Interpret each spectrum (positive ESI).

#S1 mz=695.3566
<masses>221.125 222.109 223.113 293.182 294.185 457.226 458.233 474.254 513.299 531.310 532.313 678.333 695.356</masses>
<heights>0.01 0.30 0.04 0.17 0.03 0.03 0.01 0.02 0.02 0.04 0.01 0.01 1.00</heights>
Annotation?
Ranked ion formulas (unconfirmed): C31H55N2O15+, score 0.20. RT 3.7 min.

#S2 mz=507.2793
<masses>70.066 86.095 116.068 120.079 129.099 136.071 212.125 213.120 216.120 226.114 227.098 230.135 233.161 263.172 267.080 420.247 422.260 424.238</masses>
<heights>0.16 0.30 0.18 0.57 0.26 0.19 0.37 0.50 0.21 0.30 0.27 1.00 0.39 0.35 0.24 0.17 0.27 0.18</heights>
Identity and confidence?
Low-mass fragments fit 116.068 C5H10NO2+, 86.095 C5H12N+, 70.066 C4H8N+. RT 3.6 min.

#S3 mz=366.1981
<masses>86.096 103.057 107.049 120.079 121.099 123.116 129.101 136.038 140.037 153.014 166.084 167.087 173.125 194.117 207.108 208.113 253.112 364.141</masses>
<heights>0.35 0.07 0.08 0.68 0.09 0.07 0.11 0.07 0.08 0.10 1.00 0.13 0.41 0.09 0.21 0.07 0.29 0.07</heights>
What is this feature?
[M+H]+ of C18H27N3O5; a weak lead is Ser-Phe-Leu, CC(C)CC(NC(=O)C(Cc1ccccc1)NC(=O)C(N)CO)C(=O)O or something close to it. Estimated probability 0.52. RT 3.7 min.
Peaks: 194.117 C11H16NO2+ | 166.084 C9H12NO2+ | 136.038 C7H6NO2+ | 129.101 C6H13N2O+ | 123.116 C9H15+ | 121.099 C9H13+ | 120.079 C8H10N+ | 107.049 C7H7O+ | 86.096 C5H12N+

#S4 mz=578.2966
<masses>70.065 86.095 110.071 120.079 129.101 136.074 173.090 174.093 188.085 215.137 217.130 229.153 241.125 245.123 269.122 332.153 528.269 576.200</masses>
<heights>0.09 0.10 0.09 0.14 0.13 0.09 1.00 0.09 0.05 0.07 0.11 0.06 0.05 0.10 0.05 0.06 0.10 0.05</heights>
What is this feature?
Low-mass fragments fit 86.095 C5H12N+, 70.065 C4H8N+. RT 3.7 min.

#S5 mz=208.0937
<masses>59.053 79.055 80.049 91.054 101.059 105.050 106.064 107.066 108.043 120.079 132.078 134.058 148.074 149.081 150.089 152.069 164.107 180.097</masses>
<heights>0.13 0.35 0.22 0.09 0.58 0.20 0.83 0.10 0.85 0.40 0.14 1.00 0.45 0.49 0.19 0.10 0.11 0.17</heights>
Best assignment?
C11H14NO3+; most likely C11H13NO3 as [M+H]+. No structure assigned. Estimated probability 0.73. RT 3.7 min.
Peaks: 164.107 C10H14NO+ | 152.069 C8H10NO2+ | 150.089 C9H12NO+ | 148.074 C9H10NO+ | 134.058 C8H8NO+ | 120.079 C8H10N+ | 108.043 C6H6NO+ | 106.064 C7H8N+ | 101.059 C5H9O2+ | 91.054 C7H7+ | 80.049 C5H6N+ | 79.055 C6H7+

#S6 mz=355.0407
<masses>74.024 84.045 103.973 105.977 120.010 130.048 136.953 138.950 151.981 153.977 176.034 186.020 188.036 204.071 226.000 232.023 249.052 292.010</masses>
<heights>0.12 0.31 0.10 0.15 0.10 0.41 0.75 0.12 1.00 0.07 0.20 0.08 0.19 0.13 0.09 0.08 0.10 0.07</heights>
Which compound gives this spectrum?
Low-mass fragments fit 84.045 C4H6NO+, 74.024 C2H4NO2+. Ranked ion formulas (unconfirmed): C14H15N2O5S2+, score 0.24; C10H15N2O10S+, score 0.12. RT 3.7 min.

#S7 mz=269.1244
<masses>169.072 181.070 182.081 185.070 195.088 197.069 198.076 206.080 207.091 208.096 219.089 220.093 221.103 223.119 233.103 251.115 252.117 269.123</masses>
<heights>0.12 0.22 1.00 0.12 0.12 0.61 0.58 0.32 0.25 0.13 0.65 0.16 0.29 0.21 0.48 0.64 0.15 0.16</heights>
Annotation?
[M+H]+ of C16H16N2O2; a weak lead is 5-(9H-pyrido[3,4-b]indol-1-yl)pent-2-ene-1,5-diol, OCC=CCC(O)c1nccc2c1[nH]c1ccccc12 or something close to it. Estimated probability 0.50. RT 3.6 min.
Peaks: 251.115 C16H15N2O+ | 223.119 C15H15N2+ | 219.089 C15H11N2+ | 207.091 C14H11N2+ | 197.069 C12H9N2O+ | 185.070 C11H9N2O+
Chance of each structure for C16H16N2O2 [M+H]+: 5-(9H-pyrido[3,4-b]indol-1-yl)pent-2-ene-1,5-diol, OCC=CCC(O)c1nccc2c1[nH]c1ccccc12: 40% | [(2R,5S)-5-(9H-pyrido[3,4-b]indol-1-yl)oxolan-2-yl]methanol, OCC1CCC(c2nccc3c2[nH]c2ccccc23)O1: 8% | C=C(CO)CC(O)c1nccc2c1[nH]c1ccccc12 (in silico): 4% | not listed: 48%

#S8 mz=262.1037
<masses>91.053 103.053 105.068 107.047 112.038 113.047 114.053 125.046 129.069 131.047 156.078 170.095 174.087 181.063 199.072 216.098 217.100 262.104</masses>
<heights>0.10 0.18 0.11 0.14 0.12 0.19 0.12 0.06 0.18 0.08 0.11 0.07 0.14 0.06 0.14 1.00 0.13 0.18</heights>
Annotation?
C14H16NO4+; most likely C14H15NO4 as [M+H]+. No structure assigned. Estimated probability 0.98. RT 3.7 min.
Peaks: 262.104 precursor | 199.072 C13H11O2+ | 181.063 C13H9O+ | 170.095 C12H12N+ | 131.047 C9H7O+ | 129.069 C10H9+ | 114.053 C5H8NO2+ | 112.038 C5H6NO2+ | 107.047 C7H7O+ | 105.068 C8H9+ | 103.053 C8H7+ | 91.053 C7H7+

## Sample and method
Source given for the study: food metagenome
Mass spectrometer: maXis
Preparation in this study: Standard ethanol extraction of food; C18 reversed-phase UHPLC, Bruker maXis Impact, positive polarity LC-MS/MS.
Sample: material: Peanut_butter; extract: ethanol; method: C18 RP-UHPLC, maXis Impact, positive LC-MS/MS
Study: GFOP - Food - Plate13 complex
Repository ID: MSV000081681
